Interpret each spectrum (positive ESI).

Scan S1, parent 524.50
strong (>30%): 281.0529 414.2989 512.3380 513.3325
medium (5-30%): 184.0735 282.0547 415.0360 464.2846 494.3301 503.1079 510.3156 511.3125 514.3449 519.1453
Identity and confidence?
Likely siloxane background ion. A better scan would help confirm this. (p = 0.93). It comes off at 13.3 min.

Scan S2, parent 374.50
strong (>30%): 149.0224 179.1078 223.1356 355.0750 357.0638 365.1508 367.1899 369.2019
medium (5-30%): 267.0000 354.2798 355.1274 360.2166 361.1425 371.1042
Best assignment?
Likely siloxane background ion. A better scan would help confirm this. (p = 0.93). It comes off at 13.3 min.

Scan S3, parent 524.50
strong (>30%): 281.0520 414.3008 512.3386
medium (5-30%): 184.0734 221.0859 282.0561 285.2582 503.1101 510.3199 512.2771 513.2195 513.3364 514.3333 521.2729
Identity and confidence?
Likely siloxane background ion. A better scan would help confirm this. (p = 0.93). It comes off at 13.3 min.

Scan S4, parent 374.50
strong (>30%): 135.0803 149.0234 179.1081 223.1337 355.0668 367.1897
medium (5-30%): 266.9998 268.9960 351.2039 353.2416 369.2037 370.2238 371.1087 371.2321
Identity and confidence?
Likely siloxane background ion. A better scan would help confirm this. (p = 0.93). It comes off at 13.3 min.

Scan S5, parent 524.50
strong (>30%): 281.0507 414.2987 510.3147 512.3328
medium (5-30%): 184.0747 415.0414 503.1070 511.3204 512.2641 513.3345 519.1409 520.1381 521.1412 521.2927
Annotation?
Likely siloxane background ion. A better scan would help confirm this. (p = 0.93). It comes off at 13.3 min.

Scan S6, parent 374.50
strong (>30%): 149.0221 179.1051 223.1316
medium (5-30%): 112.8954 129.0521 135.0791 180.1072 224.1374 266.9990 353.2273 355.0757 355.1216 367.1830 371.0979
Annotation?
Likely siloxane background ion. A better scan would help confirm this. (p = 0.93). It comes off at 13.3 min.

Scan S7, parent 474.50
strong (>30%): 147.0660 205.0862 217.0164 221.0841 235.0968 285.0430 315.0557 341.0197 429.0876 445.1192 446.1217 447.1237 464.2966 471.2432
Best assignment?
Likely siloxane background ion. A better scan would help confirm this. (p = 0.93). It comes off at 13.3 min.

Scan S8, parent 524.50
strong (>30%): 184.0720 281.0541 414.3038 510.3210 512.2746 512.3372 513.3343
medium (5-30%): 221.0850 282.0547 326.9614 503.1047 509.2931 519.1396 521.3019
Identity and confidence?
Likely siloxane background ion. A better scan would help confirm this. (p = 0.93). It comes off at 13.3 min.

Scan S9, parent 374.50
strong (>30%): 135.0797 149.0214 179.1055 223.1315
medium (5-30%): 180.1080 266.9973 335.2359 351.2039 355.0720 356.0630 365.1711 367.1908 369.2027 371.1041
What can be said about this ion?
Likely siloxane background ion. A better scan would help confirm this. (p = 0.93). It comes off at 13.3 min.

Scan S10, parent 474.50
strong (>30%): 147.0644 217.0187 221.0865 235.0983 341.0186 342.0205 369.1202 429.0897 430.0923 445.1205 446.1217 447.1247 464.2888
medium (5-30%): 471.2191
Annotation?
Likely siloxane background ion. A better scan would help confirm this. (p = 0.93). It comes off at 13.3 min.

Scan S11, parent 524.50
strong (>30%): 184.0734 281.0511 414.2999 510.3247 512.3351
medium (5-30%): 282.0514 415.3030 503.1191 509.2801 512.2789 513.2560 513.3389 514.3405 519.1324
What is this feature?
Likely siloxane background ion. A better scan would help confirm this. (p = 0.93). It comes off at 13.3 min.

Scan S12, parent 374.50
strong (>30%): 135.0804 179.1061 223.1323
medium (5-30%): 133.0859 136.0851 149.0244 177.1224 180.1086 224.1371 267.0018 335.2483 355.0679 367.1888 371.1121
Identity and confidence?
Likely siloxane background ion. A better scan would help confirm this. (p = 0.93). It comes off at 13.3 min.

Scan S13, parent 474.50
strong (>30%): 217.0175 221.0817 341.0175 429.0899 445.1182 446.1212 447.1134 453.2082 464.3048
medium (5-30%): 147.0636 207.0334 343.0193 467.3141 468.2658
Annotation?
Likely siloxane background ion. A better scan would help confirm this. (p = 0.93). It comes off at 13.3 min.

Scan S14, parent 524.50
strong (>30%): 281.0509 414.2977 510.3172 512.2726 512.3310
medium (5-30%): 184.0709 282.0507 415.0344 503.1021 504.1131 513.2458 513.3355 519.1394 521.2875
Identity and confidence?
Likely siloxane background ion. A better scan would help confirm this. (p = 0.93). It comes off at 13.3 min.

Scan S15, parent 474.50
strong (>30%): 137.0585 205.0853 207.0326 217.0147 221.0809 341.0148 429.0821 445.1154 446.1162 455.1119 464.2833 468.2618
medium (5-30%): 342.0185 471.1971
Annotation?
Likely siloxane background ion. A better scan would help confirm this. (p = 0.93). It comes off at 13.3 min.

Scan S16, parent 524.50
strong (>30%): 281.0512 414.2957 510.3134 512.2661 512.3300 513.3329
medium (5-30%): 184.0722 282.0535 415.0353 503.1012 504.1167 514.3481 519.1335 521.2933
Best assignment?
Likely siloxane background ion. A better scan would help confirm this. (p = 0.93). It comes off at 13.3 min.

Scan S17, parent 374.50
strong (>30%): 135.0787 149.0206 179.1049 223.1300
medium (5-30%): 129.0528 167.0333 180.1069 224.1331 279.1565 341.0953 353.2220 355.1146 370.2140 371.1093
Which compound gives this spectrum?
Likely siloxane background ion. A better scan would help confirm this. (p = 0.93). It comes off at 13.3 min.

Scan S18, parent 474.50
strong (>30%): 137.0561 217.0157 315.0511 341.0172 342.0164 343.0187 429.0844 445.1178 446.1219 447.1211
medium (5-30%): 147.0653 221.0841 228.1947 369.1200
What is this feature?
Likely siloxane background ion. A better scan would help confirm this. (p = 0.93). It comes off at 13.3 min.

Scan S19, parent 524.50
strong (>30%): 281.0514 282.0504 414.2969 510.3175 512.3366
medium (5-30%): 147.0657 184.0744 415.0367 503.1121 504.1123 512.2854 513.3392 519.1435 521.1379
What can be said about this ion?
Likely siloxane background ion. A better scan would help confirm this. (p = 0.93). It comes off at 13.3 min.

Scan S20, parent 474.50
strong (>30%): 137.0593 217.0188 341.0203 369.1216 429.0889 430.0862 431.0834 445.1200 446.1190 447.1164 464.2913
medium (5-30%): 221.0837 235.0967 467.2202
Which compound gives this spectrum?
Likely siloxane background ion. A better scan would help confirm this. (p = 0.93). It comes off at 13.3 min.

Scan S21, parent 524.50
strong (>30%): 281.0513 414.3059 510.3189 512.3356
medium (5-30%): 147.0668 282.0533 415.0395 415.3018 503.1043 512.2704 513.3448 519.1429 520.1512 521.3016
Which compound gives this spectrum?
Likely siloxane background ion. A better scan would help confirm this. (p = 0.93). It comes off at 13.3 min.

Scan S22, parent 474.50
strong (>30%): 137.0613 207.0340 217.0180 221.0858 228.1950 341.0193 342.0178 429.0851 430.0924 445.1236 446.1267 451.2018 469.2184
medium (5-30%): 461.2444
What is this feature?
Likely siloxane background ion. A better scan would help confirm this. (p = 0.93). It comes off at 13.4 min.

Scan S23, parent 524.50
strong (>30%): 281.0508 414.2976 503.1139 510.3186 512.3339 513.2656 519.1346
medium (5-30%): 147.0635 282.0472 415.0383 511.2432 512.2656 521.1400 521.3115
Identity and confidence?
Likely siloxane background ion. A better scan would help confirm this. (p = 0.93). It comes off at 13.4 min.

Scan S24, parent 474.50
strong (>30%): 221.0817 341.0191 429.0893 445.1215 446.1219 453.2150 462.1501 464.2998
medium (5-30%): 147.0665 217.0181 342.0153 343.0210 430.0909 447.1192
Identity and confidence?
Likely siloxane background ion. A better scan would help confirm this. (p = 0.93). It comes off at 13.4 min.

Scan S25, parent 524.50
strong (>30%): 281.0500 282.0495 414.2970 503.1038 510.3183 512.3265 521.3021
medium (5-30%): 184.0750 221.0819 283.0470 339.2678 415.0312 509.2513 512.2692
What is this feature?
Likely siloxane background ion. A better scan would help confirm this. (p = 0.93). It comes off at 13.4 min.

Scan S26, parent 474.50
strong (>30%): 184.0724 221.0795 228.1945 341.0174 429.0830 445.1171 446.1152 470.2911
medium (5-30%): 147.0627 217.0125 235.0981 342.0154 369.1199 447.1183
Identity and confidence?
Likely siloxane background ion. A better scan would help confirm this. (p = 0.93). It comes off at 13.4 min.

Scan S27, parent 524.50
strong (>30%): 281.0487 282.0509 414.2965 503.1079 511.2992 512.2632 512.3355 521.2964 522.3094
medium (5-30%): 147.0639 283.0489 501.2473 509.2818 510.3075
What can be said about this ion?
Likely siloxane background ion. A better scan would help confirm this. (p = 0.93). It comes off at 13.4 min.

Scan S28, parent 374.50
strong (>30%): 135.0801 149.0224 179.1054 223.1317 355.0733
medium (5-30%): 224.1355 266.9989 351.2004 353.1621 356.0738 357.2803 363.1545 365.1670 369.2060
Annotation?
Likely siloxane background ion. A better scan would help confirm this. (p = 0.93). It comes off at 13.4 min.

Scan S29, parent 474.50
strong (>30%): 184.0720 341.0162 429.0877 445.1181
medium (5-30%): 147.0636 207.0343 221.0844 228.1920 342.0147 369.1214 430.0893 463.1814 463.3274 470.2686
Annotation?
Likely siloxane background ion. A better scan would help confirm this. (p = 0.93). It comes off at 13.4 min.

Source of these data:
Species: Homo sapiens
MS platform: TripleTOF 5600+
Study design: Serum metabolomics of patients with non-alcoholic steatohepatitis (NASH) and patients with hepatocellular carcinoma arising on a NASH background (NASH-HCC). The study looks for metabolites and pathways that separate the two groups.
Material: serum
Clinical group: NASH with hepatocellular carcinoma
Method: SWATH positive mode
Data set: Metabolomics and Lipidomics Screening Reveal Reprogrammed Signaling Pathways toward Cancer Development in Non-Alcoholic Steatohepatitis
Keywords: NASH, HCC, Cancer, Metabolomics
Accession: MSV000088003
